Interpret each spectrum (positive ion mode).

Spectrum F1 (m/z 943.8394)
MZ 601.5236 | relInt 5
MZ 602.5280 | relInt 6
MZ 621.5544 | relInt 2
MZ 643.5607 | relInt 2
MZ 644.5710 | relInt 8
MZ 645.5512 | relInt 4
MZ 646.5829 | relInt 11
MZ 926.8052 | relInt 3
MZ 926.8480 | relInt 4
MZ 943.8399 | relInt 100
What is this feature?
Ion formula probably C59H111N2O6+. Another ion of the same compound would help confirm this. Elutes at 10.7 min.
Peak assignments: 943.8399 precursor; 643.5607 C37H75N2O6+; 621.5544 C38H73N2O4+; 602.5280 C39H70O4+•

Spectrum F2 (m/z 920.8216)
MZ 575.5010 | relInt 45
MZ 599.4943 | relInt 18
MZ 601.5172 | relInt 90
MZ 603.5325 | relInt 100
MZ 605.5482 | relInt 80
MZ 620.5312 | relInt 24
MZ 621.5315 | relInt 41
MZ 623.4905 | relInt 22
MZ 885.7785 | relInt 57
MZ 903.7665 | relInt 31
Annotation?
Ion formula probably C57H110NO7+. Elutes at 9.7 min.
Peak assignments: 623.4905 C37H67O7+; 621.5315 C38H71NO5+•; 605.5482 C39H73O4+; 603.5325 C39H71O4+; 575.5010 C37H67O4+

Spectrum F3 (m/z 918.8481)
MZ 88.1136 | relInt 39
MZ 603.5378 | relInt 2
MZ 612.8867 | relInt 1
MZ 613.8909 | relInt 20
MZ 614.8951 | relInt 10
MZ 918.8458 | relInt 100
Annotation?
Ion formula probably C58H112NO6+. Elutes at 10.3 min.

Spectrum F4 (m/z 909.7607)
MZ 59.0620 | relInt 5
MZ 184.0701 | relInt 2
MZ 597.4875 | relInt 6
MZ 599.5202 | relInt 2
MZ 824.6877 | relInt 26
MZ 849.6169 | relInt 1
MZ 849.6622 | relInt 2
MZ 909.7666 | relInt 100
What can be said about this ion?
Ion formula probably C57H101N2O6+. Another ion of the same compound would help confirm this. Elutes at 9.8 min.
Peak assignments: 909.7666 precursor; 824.6877 C56H90NO3+ loss of CH11NO3

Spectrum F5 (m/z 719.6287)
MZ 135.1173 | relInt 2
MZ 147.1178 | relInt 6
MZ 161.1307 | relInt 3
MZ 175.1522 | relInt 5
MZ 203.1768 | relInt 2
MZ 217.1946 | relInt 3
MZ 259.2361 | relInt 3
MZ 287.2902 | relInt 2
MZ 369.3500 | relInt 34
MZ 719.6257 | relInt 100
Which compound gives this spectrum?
Small ions: 147.1178 C11H15+, 135.1173 C10H15+. Elutes at 10.9 min.

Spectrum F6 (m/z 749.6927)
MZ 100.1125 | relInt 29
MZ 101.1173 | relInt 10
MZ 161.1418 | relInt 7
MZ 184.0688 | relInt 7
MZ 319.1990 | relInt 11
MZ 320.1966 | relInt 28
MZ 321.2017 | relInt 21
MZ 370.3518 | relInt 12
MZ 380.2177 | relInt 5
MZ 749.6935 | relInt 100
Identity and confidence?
Small ions: 100.1125 C6H14N+. Elutes at 10.7 min.

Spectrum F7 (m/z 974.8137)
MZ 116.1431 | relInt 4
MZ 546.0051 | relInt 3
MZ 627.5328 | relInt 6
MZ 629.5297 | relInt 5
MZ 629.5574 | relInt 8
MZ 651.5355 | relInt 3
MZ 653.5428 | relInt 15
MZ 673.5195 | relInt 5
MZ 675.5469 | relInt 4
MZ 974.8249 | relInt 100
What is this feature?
Ion formula C63H108NO6+; adduct and structure open. Likely class: Glycerolipids. Elutes at 10.4 min.
Peak assignments: 974.8249 precursor; 675.5469 C41H73NO6+•; 673.5195 C45H69O4+; 651.5355 C43H71O4+; 629.5297 C44H69O2+; 627.5328 C41H71O4+

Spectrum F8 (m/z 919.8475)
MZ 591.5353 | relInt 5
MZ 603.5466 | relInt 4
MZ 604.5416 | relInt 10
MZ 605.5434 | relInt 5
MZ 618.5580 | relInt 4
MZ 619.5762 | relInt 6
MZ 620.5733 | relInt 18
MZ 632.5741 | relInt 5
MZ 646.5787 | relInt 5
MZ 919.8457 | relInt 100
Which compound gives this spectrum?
Ion formula probably C58H112NO6+. What was isolated is the M+1 isotope of that ion. Elutes at 10.8 min.

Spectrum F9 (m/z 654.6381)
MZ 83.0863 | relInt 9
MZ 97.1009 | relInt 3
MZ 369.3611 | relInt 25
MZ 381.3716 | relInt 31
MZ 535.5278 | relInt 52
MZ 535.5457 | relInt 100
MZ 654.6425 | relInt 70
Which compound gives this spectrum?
Ion formula probably C41H84NO4+. Elutes at 9.9 min.
Structure candidates for C41H80O4 [M+NH4]+, most likely first: 11% [(4S)-2-oxopentadecan-4-yl] (3R)-3-dodecoxytetradecanoate, CCCCCCCCCCCCOC(CCCCCCCCCCC)CC(=O)OC(CCCCCCCCCCC)CC(C)=O; 89% other
Peak assignments: 654.6425 precursor; 535.5457 C36H71O2+ loss of C5H13NO2; 381.3716 C25H49O2+; 83.0863 C6H11+

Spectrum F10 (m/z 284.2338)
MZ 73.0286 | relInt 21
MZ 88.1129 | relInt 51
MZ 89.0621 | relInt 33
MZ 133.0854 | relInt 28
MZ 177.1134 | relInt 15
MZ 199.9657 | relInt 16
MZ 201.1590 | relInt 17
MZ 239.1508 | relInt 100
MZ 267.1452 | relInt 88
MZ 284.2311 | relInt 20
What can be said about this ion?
Small ions: 88.1129 C5H14N+, 73.0286 C3H5O2+. Elutes at 11.2 min.

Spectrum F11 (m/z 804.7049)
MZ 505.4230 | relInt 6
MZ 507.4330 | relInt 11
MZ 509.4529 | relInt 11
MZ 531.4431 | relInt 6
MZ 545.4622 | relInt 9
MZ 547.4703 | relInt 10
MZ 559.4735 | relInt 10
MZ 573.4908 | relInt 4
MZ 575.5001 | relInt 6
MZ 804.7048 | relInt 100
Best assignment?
Ion formula C50H94NO6+; adduct and structure open. Likely class: Glycerolipids. Elutes at 9.8 min.
Peak assignments: 804.7048 precursor; 575.5001 C37H67O4+; 573.4908 C37H65O4+; 559.4735 C36H63O4+; 547.4703 C35H63O4+; 531.4431 C34H59O4+; 505.4230 C32H57O4+

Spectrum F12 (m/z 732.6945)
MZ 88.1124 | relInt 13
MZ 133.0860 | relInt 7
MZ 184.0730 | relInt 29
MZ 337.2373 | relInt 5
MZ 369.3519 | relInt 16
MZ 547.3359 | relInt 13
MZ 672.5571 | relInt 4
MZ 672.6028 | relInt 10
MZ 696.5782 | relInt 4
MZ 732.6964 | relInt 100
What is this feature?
Small ions: 88.1124 C5H14N+. Elutes at 9.2 min.

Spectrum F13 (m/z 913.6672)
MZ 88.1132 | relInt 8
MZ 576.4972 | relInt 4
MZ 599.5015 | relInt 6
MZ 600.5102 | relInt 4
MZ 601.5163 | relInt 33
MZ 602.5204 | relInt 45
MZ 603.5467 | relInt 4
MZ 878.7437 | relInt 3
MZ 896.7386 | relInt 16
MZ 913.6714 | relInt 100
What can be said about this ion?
Ion formula probably C57H94KO6+. Elutes at 9.7 min.
Peak assignments: 913.6714 precursor; 602.5204 C41H71K+•; 601.5163 C39H69O4+; 599.5015 C39H67O4+

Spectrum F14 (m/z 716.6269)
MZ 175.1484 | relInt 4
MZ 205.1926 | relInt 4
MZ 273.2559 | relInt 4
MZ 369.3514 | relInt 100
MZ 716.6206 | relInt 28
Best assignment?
Tentatively the lipid CE 22:5 (C49H78O2, [M+NH4]+). Elutes at 10.7 min.
Peak assignments: 369.3514 C27H45+; 175.1484 C13H19+

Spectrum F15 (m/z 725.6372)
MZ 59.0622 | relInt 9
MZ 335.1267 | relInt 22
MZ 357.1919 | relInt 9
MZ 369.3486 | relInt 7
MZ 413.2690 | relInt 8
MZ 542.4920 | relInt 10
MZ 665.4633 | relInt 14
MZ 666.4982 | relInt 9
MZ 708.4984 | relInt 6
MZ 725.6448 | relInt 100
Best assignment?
Ion formula probably C43H85N2O6+. Another ion of the same compound would help confirm this. Elutes at 9.1 min.

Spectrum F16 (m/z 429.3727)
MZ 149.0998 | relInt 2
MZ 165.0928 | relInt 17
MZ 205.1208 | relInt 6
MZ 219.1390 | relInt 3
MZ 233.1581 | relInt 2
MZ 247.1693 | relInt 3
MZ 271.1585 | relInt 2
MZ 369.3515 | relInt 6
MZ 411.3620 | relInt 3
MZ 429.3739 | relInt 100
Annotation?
Ion formula probably C29H49O2+. A better scan would help confirm this. Elutes at 10.9 min.

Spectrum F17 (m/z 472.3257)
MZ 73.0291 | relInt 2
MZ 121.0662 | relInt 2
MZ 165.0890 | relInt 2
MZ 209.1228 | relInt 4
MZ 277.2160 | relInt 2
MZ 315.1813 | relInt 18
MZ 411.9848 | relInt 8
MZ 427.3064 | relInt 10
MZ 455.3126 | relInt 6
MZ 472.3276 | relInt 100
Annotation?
Losses from the precursor: CH3NO to 427.3064. Small ions: 73.0291 C3H5O2+. Elutes at 11.4 min.

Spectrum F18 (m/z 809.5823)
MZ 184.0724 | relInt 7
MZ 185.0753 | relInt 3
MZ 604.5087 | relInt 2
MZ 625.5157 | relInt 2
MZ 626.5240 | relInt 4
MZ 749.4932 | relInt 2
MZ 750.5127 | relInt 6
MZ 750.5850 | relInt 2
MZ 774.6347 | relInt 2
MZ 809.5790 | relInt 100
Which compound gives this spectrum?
Losses from the precursor: C3H9N to 750.5127. Elutes at 11.9 min.

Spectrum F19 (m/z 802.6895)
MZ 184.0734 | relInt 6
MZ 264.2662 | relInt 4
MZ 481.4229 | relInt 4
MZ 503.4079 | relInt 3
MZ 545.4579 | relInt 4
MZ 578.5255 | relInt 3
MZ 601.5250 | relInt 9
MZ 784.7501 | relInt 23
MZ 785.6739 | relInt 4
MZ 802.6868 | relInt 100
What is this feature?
Ion formula probably C50H92NO6+. Elutes at 9.6 min.

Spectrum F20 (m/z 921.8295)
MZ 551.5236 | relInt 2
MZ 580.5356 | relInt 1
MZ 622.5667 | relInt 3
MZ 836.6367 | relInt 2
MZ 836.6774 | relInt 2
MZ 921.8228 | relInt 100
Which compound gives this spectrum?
Ion formula probably C59H110NaO5+. Another ion of the same compound would help confirm this. Elutes at 11.2 min.

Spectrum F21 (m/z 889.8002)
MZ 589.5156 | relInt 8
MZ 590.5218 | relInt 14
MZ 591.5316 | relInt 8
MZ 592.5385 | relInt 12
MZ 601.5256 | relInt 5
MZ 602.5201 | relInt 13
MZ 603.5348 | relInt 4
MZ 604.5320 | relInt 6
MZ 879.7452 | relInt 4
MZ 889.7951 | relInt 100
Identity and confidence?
Ion formula probably C55H105N2O6+. Another ion of the same compound would help confirm this. Elutes at 10.4 min.
Peak assignments: 889.7951 precursor; 604.5320 C38H70NO4+

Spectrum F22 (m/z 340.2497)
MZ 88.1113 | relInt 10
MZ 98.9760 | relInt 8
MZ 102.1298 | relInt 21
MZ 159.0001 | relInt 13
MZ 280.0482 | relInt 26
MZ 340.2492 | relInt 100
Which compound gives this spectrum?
Ion formula probably C19H34NO4+. A better scan would help confirm this. Elutes at 11.1 min.

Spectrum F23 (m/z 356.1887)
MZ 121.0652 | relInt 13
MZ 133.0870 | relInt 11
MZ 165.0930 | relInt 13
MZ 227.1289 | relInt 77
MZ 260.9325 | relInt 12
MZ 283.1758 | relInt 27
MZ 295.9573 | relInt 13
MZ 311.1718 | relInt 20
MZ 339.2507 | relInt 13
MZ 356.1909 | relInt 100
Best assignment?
Small ions: 133.0870 C6H13O3+, 121.0652 C8H9O+. Elutes at 11.8 min.

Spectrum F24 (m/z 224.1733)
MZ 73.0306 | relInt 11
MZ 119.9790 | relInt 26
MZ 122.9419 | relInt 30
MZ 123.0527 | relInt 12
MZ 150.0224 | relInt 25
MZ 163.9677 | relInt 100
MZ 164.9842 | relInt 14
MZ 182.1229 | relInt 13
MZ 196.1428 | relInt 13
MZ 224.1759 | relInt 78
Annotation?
Reads as inorganic or metal-containing ion. Elutes at 11.5 min.

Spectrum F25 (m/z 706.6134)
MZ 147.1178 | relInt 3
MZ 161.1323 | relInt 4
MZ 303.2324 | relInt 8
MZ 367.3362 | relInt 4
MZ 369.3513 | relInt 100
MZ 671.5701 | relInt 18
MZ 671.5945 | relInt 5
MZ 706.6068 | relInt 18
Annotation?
Probably CE 20:4;O, C47H76O3, as [M+NH4]+. Elutes at 9.1 min.
Peak assignments: 706.6068 precursor; 369.3513 C27H45+; 303.2324 C20H31O2+; 161.1323 C12H17+

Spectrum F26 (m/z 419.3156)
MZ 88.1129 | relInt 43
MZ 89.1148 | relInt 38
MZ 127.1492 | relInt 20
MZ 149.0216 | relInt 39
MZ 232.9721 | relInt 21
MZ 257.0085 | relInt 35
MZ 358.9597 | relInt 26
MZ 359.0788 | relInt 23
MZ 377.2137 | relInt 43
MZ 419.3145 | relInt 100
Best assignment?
Ion formula probably C26H43O4+. Elutes at 11.7 min.

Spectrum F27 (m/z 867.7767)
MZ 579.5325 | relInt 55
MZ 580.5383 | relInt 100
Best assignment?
Ion formula C55H104NaO5+; adduct and structure open. Another ion of the same compound would help confirm this. Elutes at 10.9 min.

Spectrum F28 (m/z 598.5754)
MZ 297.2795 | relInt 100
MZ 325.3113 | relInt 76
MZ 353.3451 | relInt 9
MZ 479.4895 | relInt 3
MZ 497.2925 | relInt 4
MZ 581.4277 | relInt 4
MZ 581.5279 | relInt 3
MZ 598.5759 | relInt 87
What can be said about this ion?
Tentative formulas, best first: C37H76NO4+ (score 0.72, explains 62%). Assuming C37H76NO4+: peaks explained: 325.3113 C21H41O2+, 297.2795 C19H37O2+. Elutes at 9.3 min.

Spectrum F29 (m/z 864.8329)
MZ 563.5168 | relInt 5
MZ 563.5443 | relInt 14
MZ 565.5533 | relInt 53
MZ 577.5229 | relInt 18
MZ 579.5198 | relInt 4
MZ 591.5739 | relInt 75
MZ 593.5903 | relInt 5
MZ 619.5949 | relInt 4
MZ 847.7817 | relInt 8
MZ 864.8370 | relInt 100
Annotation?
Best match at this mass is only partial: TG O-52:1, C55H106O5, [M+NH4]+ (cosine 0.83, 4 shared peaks). Elutes at 11.2 min.

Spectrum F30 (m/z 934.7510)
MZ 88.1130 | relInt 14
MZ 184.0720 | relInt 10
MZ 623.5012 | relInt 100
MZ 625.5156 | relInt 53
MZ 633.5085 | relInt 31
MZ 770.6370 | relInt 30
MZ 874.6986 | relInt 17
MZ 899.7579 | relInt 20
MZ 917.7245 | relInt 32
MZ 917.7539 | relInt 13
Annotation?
Losses from the precursor: NH3 to 917.7245. Small ions: 88.1130 C5H14N+. Elutes at 9.6 min.

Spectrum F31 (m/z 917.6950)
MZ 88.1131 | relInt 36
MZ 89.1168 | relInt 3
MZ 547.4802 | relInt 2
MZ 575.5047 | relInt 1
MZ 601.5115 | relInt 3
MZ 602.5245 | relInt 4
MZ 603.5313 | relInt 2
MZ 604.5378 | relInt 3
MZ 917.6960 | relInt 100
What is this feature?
Ion formula probably C57H98KO6+. Another ion of the same compound would help confirm this. Elutes at 10.1 min.

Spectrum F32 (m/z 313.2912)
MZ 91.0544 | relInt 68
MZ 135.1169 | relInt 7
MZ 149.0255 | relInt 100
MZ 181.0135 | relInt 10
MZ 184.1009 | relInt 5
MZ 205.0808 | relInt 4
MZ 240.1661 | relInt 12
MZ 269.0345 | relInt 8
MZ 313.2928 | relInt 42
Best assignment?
Small ions: 91.0544 C7H7+. Elutes at 10.9 min.

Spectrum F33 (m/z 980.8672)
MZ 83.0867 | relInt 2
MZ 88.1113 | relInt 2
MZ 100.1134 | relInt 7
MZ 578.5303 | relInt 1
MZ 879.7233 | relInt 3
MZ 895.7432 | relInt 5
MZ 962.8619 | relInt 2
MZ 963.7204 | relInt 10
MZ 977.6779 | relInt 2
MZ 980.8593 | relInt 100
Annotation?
Losses from the precursor: H2O to 962.8619. Small ions: 88.1113 C5H14N+. Elutes at 10.3 min.

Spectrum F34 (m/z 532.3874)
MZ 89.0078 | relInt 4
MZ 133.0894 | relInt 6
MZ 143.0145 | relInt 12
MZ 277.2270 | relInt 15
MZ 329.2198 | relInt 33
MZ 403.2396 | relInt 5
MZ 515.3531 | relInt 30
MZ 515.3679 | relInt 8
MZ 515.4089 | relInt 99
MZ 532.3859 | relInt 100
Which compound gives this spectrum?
Ion formula probably C28H54NO8+. Elutes at 11.3 min.

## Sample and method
Study design: Study of how chronic exercise training and an acute exercise session affect metabolic risk factors and adipose tissue in overweight adults. Adipose tissue was sampled before and one hour after a 1 h exercise session. Pooled plasma, lipid standards and experiment pools serve as controls.
Run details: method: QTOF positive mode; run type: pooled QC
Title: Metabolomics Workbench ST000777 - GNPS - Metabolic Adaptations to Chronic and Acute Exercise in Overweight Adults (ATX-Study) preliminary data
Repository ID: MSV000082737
